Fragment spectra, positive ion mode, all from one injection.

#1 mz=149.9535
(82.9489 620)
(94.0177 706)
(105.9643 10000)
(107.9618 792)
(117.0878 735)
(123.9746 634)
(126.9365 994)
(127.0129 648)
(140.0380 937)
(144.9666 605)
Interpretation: Reads as inorganic or metal-containing ion. Elutes at 217 s.

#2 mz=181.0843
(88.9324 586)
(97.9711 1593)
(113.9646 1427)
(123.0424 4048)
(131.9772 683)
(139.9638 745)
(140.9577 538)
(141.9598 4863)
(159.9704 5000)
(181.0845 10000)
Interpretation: Reads as inorganic or metal-containing ion. Elutes at 188 s.

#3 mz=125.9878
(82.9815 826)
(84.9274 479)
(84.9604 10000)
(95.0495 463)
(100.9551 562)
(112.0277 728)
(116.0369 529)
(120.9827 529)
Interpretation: Reads as inorganic or metal-containing ion. Elutes at 196 s.

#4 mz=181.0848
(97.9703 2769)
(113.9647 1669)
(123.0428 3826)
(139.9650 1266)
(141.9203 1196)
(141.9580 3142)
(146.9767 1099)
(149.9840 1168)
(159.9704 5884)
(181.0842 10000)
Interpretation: Reads as inorganic or metal-containing ion. A better scan would help confirm this. Elutes at 185 s.

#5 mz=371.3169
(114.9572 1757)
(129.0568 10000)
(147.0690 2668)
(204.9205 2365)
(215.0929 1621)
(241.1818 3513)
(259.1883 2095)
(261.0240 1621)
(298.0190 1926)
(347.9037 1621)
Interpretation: The ion is C22H43O4+. A better scan would help confirm this. Some main peaks are unassigned, so the spectrum may be mixed. Elutes at 199 s.

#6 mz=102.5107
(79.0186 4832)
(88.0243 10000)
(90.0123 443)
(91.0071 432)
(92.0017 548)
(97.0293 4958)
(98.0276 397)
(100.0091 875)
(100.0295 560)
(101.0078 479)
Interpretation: Not annotated. Elutes at 213 s.

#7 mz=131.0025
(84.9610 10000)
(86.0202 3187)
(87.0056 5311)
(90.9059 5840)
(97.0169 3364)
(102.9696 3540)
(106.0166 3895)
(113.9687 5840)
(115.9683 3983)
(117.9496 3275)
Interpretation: Reads as inorganic or metal-containing ion. Elutes at 188 s.

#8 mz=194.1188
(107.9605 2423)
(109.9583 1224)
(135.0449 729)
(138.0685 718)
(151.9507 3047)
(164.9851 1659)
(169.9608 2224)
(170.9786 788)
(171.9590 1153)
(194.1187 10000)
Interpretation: Tentative composition C11H16NO2+. A better scan would help confirm this. Some main peaks are unassigned, so the spectrum may be mixed. Elutes at 184 s.

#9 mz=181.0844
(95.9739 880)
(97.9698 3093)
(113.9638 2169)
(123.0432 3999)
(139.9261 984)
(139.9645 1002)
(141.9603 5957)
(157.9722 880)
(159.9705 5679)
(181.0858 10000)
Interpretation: Reads as inorganic or metal-containing ion. Elutes at 187 s.

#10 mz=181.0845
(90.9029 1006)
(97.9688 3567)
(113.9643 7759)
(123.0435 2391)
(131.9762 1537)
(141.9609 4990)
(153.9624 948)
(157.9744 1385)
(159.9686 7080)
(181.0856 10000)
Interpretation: Reads as inorganic or metal-containing ion. Elutes at 181 s.

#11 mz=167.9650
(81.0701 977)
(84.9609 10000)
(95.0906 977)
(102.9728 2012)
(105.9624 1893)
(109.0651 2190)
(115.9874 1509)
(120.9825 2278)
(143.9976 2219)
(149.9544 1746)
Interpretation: Reads as inorganic or metal-containing ion. Elutes at 179 s.

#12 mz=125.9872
(75.0262 472)
(78.9842 580)
(84.0166 1199)
(84.9610 10000) [CH3Cl2+ loss of C2H3N]
(88.0246 512)
(102.9571 741)
(102.9731 889)
(111.9971 714)
(115.9437 391)
(124.0450 674)
Interpretation: Tentative composition C3H6Cl2N+. A better scan would help confirm this. Elutes at 201 s.

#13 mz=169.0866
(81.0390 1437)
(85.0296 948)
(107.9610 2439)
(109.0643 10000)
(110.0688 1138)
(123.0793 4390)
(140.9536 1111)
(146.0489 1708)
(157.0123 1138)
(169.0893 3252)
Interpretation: Tentative composition C9H13O3+. A better scan would help confirm this. Elutes at 198 s.

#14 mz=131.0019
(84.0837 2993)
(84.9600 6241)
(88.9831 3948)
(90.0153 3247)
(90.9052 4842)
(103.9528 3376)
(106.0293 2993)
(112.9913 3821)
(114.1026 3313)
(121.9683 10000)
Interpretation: Losses from the precursor: H2O to 112.9913, C2H6O to 84.9600. Elutes at 217 s.

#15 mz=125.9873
(82.9816 533)
(84.0174 520)
(84.9612 10000) [CH3Cl2+ loss of C2H3N]
(88.0261 572)
(92.0197 468)
(97.0630 481)
(99.0246 703)
(102.9712 2484)
(113.9631 611)
(115.0294 533)
Interpretation: Tentative composition C3H6Cl2N+. A better scan would help confirm this. Elutes at 200 s.

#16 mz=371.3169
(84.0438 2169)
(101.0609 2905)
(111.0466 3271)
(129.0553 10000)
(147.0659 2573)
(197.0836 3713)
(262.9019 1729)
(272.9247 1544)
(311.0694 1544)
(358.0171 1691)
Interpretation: No annotation. Elutes at 206 s.

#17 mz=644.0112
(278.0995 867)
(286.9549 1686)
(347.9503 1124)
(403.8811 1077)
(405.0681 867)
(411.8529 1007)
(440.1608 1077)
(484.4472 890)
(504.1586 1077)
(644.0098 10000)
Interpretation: Reads as inorganic or metal-containing ion. Elutes at 189 s.

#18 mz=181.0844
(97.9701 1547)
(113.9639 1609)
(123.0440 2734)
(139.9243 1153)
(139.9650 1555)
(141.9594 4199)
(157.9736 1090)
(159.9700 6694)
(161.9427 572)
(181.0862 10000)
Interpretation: Reads as inorganic or metal-containing ion. Elutes at 186 s.

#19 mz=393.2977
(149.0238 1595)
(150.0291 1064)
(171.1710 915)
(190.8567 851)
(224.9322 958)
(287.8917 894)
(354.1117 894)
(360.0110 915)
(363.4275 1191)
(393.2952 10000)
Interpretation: Tentative composition C22H42NaO4+. This ion alone may not settle the call. Elutes at 197 s.

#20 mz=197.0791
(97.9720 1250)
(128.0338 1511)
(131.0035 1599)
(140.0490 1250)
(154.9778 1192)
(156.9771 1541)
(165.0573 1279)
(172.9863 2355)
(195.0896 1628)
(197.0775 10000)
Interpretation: Tentative composition C8H14NaO4+. This ion alone may not settle the call. Some main peaks are unassigned, so the spectrum may be mixed. Elutes at 194 s.

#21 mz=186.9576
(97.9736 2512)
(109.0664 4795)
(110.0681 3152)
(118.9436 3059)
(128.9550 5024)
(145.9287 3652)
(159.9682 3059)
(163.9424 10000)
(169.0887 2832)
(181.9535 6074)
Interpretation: Reads as inorganic or metal-containing ion. Elutes at 197 s.

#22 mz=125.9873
(84.9609 10000) [CH3Cl2+ loss of C2H3N]
(85.0686 840)
(87.0457 713)
(102.9713 1030)
(106.0086 808)
(106.0319 745)
(116.0254 713)
(116.9670 792)
(119.0273 760)
(120.9824 792)
Interpretation: Tentative composition C3H6Cl2N+. A better scan would help confirm this. Elutes at 198 s.

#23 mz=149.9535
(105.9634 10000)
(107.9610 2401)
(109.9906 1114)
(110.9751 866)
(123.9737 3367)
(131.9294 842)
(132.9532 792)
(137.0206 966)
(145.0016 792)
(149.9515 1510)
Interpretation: Reads as inorganic or metal-containing ion. A better scan would help confirm this. Elutes at 208 s.

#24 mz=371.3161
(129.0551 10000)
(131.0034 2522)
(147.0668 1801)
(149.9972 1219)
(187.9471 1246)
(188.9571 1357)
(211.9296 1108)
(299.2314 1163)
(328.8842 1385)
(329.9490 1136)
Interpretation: Tentative composition C22H43O4+. Some main peaks are unassigned, so the spectrum may be mixed. Elutes at 203 s.

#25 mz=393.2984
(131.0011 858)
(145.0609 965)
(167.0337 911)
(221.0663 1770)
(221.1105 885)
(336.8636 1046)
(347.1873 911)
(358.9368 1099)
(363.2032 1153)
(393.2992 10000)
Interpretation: Tentative composition C22H42NaO4+. This ion alone may not settle the call. Elutes at 194 s.

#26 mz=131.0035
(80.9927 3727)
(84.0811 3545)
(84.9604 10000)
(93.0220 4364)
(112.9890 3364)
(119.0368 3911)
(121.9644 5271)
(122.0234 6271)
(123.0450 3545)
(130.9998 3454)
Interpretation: Losses from the precursor: C2H6O to 84.9604. Elutes at 196 s.

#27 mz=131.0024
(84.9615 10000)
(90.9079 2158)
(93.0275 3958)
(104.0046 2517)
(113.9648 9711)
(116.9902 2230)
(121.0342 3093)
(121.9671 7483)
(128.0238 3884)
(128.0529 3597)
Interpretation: Losses from the precursor: C2H6O to 84.9615. Elutes at 207 s.

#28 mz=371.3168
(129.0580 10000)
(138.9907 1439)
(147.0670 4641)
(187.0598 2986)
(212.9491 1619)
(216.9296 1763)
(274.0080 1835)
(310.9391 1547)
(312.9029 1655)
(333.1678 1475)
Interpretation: Tentative composition C22H43O4+. A better scan would help confirm this. Some main peaks are unassigned, so the spectrum may be mixed. Elutes at 190 s.

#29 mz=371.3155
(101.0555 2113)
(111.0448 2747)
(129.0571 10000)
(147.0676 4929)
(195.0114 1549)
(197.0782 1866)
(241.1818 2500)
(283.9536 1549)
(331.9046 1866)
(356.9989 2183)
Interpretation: Tentative composition C22H43O4+. Some main peaks are unassigned, so the spectrum may be mixed. Elutes at 198 s.

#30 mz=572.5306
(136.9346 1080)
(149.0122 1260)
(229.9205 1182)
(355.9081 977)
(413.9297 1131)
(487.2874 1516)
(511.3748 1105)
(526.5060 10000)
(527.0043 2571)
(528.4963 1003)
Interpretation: Reads as inorganic or metal-containing ion. Elutes at 204 s.

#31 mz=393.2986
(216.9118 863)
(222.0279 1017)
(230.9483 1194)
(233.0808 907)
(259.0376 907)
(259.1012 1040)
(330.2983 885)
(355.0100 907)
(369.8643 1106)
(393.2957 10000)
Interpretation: Tentative composition C22H42NaO4+. This ion alone may not settle the call. Elutes at 193 s.

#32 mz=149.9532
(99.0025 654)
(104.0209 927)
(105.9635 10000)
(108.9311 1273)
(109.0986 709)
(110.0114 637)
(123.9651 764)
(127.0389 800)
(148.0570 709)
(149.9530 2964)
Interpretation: Reads as inorganic or metal-containing ion. Elutes at 215 s.

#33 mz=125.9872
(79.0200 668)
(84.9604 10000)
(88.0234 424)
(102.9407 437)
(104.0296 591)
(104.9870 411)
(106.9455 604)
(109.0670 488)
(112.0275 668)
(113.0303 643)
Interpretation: Reads as inorganic or metal-containing ion. Elutes at 195 s.

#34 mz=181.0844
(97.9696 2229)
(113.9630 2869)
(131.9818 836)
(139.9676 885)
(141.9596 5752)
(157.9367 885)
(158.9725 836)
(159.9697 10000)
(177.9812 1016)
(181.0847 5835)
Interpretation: Reads as inorganic or metal-containing ion. Elutes at 182 s.

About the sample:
Sample origin: Mus musculus
Acquired on: maXis 4G
Preparation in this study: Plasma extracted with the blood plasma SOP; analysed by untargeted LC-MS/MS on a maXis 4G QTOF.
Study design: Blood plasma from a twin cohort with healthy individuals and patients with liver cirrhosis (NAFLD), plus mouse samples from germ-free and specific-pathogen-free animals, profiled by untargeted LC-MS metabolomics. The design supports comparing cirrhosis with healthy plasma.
Group: germ-free mouse
Dataset: Nobel twin study blood plasma
Tags: blood, serum, twins, NAFLD, Cirrhosis
Accession: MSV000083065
